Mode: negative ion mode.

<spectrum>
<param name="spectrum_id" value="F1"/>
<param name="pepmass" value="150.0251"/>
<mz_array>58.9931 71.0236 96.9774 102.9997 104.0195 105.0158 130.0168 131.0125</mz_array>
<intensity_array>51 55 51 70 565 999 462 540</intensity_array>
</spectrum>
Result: Neutral losses: HF to 130.0168, CH2O2 to 104.0195. RT = 966 s Energy setting: 30.

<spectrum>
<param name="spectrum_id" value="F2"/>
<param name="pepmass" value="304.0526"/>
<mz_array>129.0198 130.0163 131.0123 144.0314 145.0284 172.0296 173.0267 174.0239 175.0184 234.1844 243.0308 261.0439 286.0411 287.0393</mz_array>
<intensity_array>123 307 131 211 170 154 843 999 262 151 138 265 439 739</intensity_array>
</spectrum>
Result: Neutral losses: H2O to 286.0411, HNCO to 261.0439. RT = 966 s Energy setting: 30.

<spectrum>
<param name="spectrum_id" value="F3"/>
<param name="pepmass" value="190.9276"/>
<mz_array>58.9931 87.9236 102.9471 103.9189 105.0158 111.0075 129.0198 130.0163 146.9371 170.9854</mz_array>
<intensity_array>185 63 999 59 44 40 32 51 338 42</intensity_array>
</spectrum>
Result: Likely inorganic or metal-containing ion. Confidence 0.80. RT = 968 s Energy setting: 30.

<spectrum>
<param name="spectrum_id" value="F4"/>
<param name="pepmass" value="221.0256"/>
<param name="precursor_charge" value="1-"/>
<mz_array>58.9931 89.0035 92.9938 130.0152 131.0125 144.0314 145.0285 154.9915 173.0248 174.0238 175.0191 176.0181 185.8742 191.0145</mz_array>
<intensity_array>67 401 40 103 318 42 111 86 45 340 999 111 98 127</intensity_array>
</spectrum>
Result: Neutral losses: CH2O to 191.0145, CH2O2 to 175.0191. RT = 968 s Energy setting: 30.

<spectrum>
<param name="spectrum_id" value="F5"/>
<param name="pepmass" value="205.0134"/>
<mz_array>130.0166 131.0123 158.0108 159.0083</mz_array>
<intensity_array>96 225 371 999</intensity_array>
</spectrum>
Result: Ion formula probably C10H5O5-. Another ion of the same compound would help confirm this. Confidence 0.56. RT = 970 s Energy setting: 30.

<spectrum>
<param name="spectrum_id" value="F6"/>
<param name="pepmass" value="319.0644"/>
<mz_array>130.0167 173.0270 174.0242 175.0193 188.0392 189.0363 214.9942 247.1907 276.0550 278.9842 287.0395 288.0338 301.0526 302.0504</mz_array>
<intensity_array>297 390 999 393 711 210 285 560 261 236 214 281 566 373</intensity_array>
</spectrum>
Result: Tentative formulas, best first: C16H13ClFN2O2- 0.63. Assuming C16H13ClFN2O2-: peaks explained: 301.0526 C16H11ClFN2O-, 173.0270 C7H7ClFN2-. Neutral losses: H2O to 301.0526. RT = 970 s Energy setting: 30.

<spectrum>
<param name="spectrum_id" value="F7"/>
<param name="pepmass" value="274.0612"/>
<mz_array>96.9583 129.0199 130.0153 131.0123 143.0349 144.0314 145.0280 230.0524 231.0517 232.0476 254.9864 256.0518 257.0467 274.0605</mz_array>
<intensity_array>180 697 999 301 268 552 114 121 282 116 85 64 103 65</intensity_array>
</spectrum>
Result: No confident match or formula. RT = 970 s Energy setting: 30.

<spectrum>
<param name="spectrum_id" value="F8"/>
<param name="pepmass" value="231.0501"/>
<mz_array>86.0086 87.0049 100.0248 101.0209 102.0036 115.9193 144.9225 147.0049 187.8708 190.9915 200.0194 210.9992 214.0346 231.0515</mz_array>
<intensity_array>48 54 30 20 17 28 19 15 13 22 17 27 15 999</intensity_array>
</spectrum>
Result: Likely inorganic or metal-containing ion. A better scan would help confirm this. Confidence 0.78. RT = 970 s Energy setting: 30.

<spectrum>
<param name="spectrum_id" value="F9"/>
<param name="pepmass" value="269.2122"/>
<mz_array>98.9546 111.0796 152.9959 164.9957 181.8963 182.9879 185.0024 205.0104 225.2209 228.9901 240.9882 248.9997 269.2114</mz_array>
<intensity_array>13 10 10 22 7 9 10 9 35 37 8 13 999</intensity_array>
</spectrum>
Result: Ion formula probably C16H29O3-. RT = 971 s Energy setting: 30.

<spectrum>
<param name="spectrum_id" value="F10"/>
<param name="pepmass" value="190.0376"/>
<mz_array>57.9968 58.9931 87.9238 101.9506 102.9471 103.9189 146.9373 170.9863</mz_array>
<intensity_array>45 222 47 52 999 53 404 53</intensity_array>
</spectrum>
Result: Likely inorganic or metal-containing ion. Confidence 0.80. RT = 971 s Energy setting: 30.

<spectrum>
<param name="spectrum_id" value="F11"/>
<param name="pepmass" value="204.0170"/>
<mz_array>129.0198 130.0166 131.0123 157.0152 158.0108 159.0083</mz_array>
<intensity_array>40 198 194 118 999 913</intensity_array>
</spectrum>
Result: Neutral losses: CH2O2 to 158.0108, C2H2O3 to 130.0166. RT = 972 s Energy setting: 30.

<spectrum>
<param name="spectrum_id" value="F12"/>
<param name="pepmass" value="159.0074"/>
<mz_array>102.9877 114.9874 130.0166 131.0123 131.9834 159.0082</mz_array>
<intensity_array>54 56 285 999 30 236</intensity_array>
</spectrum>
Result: Ion C9H3O3-, likely [M-H]- of C9H4O3; structure open. Confidence 0.83. RT = 972 s Energy setting: 30.

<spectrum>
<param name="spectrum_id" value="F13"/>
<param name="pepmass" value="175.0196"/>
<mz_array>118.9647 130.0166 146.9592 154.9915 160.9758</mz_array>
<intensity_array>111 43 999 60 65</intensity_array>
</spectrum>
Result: Likely inorganic or metal-containing ion. Confidence 0.80. RT = 973 s Energy setting: 30.

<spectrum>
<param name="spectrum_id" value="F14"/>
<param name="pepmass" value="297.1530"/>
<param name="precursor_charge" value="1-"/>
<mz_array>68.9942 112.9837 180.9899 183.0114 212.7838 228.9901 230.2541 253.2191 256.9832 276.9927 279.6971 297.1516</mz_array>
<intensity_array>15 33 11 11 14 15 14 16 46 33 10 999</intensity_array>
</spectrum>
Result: Ion formula probably C16H25O3S-. A better scan would help confirm this. RT = 973 s Energy setting: 30.

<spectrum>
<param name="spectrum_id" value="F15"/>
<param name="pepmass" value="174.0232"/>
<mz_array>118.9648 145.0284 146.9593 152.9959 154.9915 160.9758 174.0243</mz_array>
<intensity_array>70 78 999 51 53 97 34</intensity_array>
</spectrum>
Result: Likely inorganic or metal-containing ion. Confidence 0.80. RT = 973 s Energy setting: 30.

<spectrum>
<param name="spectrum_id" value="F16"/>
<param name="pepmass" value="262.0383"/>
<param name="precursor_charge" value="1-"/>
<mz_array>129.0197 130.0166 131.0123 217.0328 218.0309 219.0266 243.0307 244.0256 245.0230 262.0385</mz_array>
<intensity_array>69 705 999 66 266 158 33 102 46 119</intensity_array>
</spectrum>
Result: Likely metal adduct ion. Confidence 0.60. RT = 974 s Energy setting: 30.

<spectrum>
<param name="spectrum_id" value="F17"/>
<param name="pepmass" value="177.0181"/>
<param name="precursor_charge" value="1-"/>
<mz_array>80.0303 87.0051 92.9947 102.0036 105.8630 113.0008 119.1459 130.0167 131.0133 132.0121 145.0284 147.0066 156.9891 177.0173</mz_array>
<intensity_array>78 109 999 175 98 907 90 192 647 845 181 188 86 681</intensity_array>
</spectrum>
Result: Neutral losses: CH2O to 147.0066, CH2O2 + H2O to 113.0008. RT = 975 s Energy setting: 30.

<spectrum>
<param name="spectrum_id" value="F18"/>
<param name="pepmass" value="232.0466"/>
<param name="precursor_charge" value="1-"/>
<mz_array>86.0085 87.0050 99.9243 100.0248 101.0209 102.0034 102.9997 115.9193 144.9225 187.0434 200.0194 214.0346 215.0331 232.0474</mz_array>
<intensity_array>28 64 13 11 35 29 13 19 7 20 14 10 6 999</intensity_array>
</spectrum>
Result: Neutral losses: H2O to 214.0346, CH4O to 200.0194. RT = 976 s Energy setting: 30.

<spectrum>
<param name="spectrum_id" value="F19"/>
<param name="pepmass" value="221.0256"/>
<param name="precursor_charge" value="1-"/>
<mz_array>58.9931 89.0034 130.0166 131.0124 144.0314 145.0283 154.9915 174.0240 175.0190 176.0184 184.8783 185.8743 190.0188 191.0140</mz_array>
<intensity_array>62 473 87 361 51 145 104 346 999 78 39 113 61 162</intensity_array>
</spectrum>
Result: Neutral losses: CH2O to 191.0140, CH2O2 to 175.0190. RT = 979 s Energy setting: 30.

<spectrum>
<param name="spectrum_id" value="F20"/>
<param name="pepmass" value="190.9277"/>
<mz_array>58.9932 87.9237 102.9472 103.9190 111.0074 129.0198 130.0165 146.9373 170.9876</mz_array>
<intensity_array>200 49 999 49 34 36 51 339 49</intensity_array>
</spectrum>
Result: Likely inorganic or metal-containing ion. Confidence 0.80. RT = 979 s Energy setting: 30.

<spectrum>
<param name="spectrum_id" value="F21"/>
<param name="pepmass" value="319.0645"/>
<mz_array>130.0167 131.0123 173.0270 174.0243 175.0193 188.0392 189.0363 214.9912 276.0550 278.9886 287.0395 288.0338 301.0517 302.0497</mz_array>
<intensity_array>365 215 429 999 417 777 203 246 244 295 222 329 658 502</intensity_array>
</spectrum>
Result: Tentative formulas, best first: C16H13ClFN2O2- 0.75. Assuming C16H13ClFN2O2-: fragments: 301.0517 C16H11ClFN2O-, 173.0270 C7H7ClFN2-. Neutral losses: H2O to 301.0517. RT = 980 s Energy setting: 30.

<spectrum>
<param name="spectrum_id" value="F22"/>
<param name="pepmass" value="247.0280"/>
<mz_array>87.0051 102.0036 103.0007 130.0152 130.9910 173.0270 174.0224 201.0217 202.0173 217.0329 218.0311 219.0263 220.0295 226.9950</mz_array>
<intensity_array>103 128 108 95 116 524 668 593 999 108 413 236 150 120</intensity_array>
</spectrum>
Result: Neutral losses: CH2O2 to 201.0217, C2H2O3 to 173.0270. RT = 981 s Energy setting: 30.

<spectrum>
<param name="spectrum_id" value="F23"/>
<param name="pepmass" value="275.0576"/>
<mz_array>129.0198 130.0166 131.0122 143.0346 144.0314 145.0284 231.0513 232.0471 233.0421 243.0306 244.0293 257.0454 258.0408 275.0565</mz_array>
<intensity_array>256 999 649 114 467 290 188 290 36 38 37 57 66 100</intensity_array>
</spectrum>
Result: Probably not a sample metabolite as such: nickel adduct ion, NiC12H15N3O-. Confidence 0.51. RT = 981 s Energy setting: 30.

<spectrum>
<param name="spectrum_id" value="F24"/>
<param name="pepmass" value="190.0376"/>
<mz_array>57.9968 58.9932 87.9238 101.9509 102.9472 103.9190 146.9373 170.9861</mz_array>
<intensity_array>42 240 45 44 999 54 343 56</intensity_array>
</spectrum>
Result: Likely inorganic or metal-containing ion. Confidence 0.80. RT = 982 s Energy setting: 30.

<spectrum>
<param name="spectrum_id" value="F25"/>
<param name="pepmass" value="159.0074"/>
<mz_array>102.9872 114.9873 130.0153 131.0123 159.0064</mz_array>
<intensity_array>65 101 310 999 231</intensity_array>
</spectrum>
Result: Ion C9H3O3-, likely [M-H]- of C9H4O3; structure open. Confidence 0.84. RT = 983 s Energy setting: 30.

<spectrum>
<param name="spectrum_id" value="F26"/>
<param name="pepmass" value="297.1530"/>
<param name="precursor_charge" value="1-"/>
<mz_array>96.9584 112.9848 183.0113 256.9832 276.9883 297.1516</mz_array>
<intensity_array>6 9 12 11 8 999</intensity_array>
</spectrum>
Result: Ion formula probably C16H25O3S-. A better scan would help confirm this. RT = 984 s Energy setting: 30.

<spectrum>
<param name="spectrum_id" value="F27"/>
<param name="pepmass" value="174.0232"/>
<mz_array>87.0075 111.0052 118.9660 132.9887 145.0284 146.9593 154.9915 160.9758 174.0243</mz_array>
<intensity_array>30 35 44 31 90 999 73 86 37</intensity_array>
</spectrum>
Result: Likely inorganic or metal-containing ion. Confidence 0.80. RT = 985 s Energy setting: 30.

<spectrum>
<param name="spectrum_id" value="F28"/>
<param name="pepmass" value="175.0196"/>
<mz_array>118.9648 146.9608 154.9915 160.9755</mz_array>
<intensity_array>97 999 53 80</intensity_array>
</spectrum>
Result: Likely inorganic or metal-containing ion. Confidence 0.80. RT = 985 s Energy setting: 30.

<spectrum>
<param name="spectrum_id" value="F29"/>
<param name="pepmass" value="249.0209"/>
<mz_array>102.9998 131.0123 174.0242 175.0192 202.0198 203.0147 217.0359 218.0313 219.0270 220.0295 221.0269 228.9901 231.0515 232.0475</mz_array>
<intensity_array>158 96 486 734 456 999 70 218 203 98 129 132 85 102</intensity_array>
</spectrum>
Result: Neutral losses: CH2O2 to 203.0147, C2H2O3 to 175.0192. RT = 985 s Energy setting: 30.

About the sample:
Organism or sample type: Homo sapiens
MS platform: Agilent 6545 QTOF
Study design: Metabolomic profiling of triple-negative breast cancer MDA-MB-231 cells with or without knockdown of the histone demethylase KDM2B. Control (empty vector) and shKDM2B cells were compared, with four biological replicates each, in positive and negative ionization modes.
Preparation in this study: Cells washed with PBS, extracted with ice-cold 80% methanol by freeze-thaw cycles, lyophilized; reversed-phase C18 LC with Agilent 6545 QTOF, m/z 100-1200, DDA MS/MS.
This injection: strain: MDA-MB-231; genotype: KDM2B knockdown (shKDM2B); extract: 80% methanol; material: breast cancer cells
Study: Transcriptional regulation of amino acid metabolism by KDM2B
